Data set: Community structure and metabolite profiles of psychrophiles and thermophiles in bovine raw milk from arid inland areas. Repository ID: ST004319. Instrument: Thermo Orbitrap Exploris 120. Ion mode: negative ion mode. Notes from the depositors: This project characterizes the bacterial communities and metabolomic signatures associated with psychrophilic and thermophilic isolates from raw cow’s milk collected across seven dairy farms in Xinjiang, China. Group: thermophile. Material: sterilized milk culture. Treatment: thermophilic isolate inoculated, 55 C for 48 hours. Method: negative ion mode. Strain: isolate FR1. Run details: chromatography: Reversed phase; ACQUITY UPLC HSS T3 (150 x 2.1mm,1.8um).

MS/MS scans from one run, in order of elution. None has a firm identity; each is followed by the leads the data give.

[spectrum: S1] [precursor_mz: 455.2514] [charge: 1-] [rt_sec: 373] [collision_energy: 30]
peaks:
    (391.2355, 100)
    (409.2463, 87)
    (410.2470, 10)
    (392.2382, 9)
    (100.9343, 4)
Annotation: Mass differences fit CH2O2 to 409.2463, CH2O2 + H2O to 391.2355. Ranked ion formulas (unconfirmed): C20H39O11- 0.78; C21H35N4O7- 0.13. Under C20H39O11-: assigned ions: 409.2463 C19H37O9-, 391.2355 C19H35O8-.

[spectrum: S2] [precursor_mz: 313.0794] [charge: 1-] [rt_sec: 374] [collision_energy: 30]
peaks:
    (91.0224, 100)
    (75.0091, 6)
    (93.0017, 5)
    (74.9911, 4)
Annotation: Ranked ion formulas (unconfirmed): C11H21O6S2- 0.85. If right, neutral C11H22O6S2, [M-H]-. Under C11H21O6S2-: fragment formulas: 93.0017 C2H5O2S-, 91.0224 C3H7OS-, 75.0091 C2H3O3-, 74.9911 C2H3OS-.

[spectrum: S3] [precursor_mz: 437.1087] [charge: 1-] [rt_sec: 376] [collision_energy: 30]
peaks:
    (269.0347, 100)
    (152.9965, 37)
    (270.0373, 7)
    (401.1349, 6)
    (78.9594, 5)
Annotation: Ranked ion formulas (unconfirmed): C14H22N4O10P- 0.45.

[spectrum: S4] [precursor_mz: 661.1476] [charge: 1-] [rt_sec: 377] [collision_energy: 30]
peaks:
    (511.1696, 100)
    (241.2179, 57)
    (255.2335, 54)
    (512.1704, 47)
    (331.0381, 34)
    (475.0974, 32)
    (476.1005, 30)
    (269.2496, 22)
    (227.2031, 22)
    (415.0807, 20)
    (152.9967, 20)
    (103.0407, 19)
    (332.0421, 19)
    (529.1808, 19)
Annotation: Not annotated.

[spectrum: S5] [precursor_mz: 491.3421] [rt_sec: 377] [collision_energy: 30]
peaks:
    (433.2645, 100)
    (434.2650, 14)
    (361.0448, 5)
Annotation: Ranked ion formulas (unconfirmed): C26H51O6S- 0.22. The spectrum may be mixed.

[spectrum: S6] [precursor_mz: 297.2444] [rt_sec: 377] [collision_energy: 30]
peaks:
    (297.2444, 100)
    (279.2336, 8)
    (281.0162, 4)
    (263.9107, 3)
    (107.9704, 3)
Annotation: Ion C18H33O3-, likely [M-H]- of C18H34O3; structure open.

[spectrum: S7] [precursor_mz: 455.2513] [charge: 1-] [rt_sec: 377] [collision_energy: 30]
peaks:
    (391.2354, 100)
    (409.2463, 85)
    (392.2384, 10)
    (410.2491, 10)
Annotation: Mass differences fit CH2O2 to 409.2463, CH2O2 + H2O to 391.2354.

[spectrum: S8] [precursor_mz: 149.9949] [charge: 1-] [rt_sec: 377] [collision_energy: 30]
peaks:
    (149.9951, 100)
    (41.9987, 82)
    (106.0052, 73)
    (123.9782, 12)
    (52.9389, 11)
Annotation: Best ion formula, uncertain: C5N3O3-.

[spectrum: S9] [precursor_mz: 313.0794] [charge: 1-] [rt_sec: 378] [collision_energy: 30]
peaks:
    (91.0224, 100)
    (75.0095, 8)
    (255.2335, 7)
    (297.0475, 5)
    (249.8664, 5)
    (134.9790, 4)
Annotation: Ranked ion formulas (unconfirmed): C11H21O6S2- 0.22.

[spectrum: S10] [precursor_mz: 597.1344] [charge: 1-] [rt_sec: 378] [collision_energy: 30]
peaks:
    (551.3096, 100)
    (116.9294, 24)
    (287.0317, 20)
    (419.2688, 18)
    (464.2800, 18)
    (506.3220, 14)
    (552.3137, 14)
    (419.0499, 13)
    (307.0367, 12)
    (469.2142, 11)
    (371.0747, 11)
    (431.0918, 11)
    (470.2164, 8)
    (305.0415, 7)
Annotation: Best ion formula, uncertain: C34H26ClO8-. This ion alone may not settle the call. Some main peaks are unassigned, so the spectrum may be mixed.

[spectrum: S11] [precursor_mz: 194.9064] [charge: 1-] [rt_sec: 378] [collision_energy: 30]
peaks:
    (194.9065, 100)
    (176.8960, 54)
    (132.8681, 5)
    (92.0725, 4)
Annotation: Likely inorganic or metal-containing ion. A better scan would help confirm this. Estimated probability 0.78.

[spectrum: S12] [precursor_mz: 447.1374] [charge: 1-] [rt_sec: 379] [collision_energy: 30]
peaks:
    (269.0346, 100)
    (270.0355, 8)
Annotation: Ranked ion formulas (unconfirmed): C25H20FN2O5- 0.11; C19H28ClN2O6S- 0.10.

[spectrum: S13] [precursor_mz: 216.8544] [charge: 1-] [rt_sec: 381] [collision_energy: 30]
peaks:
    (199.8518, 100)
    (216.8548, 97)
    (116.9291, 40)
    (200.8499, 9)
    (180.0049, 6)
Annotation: Likely inorganic or metal-containing ion. Estimated probability 0.80.

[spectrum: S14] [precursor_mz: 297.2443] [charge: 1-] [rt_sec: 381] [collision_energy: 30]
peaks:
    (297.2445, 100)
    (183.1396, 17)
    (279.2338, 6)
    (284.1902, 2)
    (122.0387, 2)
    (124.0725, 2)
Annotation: Likely the lipid FA 18:1;O (C18H34O3, [M-H]-). Estimated probability 0.80.
Fragment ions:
  m/z 297.2445 C18H33O3- precursor
  m/z 279.2338 C18H31O2- (H2O lost)
  m/z 183.1396 C11H19O2-

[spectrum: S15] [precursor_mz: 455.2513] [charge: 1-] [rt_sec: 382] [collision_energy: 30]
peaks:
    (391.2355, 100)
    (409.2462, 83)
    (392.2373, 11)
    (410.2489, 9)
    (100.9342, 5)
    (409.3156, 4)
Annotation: Mass differences fit CH2O2 to 409.2462, CH2O2 + H2O to 391.2355.

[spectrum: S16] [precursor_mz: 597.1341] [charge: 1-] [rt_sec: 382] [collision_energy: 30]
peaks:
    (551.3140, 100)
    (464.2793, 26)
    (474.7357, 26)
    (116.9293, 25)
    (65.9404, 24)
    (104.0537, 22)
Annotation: The ion is C34H26ClO8-. This ion alone may not settle the call. Some main peaks are unassigned, so the spectrum may be mixed.

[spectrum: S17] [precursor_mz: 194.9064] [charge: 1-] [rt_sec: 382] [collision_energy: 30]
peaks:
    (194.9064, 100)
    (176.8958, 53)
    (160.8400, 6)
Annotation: Likely inorganic or metal-containing ion. Estimated probability 0.80.

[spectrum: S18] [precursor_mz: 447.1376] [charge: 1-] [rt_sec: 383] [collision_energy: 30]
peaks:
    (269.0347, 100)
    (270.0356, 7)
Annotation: Ranked ion formulas (unconfirmed): C25H20FN2O5- 0.52.

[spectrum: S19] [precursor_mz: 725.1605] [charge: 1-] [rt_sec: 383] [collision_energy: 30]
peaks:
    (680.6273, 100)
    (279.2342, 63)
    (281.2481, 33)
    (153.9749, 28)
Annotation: Best ion formula, uncertain: C31H33O20-. A better scan would help confirm this.

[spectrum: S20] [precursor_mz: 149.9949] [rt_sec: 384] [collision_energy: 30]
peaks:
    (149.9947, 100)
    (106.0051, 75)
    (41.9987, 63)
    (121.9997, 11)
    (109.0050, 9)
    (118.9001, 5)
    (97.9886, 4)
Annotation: Ion C5N3O3-, likely [M-H]- of C5HN3O3; structure open. Estimated probability 0.82.
Fragment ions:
  m/z 149.9947 C5N3O3- precursor
  m/z 121.9997 C4N3O2- (CO lost)
  m/z 106.0051 C4N3O- (CO2 lost)
Candidates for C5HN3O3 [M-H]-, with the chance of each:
  16% [1,3]oxazolo[5,4-d]pyrimidine-2,5-dione, O=C1N=CC2=NC(=O)OC2=N1
  6% pyrrolo[3,4-d]imidazole-2,4,6-trione, O=c1nc2c(=O)[nH]c(=O)c-2n1
  78% something else

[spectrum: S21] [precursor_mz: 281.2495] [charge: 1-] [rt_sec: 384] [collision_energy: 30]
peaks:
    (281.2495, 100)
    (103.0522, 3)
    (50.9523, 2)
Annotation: The ion is C18H33O2-. A better scan would help confirm this.

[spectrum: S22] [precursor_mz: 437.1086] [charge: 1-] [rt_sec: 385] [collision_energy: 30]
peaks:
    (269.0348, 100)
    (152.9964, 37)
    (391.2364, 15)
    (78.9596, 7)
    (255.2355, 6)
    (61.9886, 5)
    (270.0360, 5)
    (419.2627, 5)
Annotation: Ranked ion formulas (unconfirmed): C14H22N4O10P- 0.29.

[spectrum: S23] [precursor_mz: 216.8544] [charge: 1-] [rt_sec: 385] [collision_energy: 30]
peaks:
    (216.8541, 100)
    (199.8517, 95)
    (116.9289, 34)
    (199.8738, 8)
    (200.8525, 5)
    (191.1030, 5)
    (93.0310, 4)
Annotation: Likely inorganic or metal-containing ion. Estimated probability 0.80.

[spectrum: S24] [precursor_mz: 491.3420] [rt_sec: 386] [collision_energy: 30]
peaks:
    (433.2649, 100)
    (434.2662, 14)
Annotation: Ranked ion formulas (unconfirmed): C26H51O6S- 0.30. The spectrum may be mixed.

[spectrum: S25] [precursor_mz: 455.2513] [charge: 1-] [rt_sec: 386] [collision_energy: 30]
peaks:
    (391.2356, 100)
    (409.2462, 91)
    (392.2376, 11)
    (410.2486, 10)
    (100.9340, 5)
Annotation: Mass differences fit CH2O2 to 409.2462, CH2O2 + H2O to 391.2356. Ranked ion formulas (unconfirmed): C23H40N2O3PS- 0.08.

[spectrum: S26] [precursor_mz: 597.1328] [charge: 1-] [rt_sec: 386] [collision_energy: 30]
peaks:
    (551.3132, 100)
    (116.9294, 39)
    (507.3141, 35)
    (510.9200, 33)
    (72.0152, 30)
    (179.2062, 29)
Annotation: The ion is C34H26ClO8-. This ion alone may not settle the call. Some main peaks are unassigned, so the spectrum may be mixed.

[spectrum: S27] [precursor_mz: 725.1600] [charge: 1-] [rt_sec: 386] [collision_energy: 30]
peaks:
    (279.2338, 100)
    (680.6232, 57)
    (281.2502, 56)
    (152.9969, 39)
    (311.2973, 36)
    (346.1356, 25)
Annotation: Best ion formula, uncertain: C31H33O20-. A better scan would help confirm this.

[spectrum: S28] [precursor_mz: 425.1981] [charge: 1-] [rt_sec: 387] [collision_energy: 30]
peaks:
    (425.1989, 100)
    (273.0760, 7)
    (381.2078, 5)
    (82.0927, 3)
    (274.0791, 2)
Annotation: Best ion formula, uncertain: C25H29O6-.

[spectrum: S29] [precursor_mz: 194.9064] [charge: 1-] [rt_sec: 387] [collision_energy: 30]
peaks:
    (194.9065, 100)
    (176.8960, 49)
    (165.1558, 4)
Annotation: Likely inorganic or metal-containing ion. A better scan would help confirm this. Estimated probability 0.78.
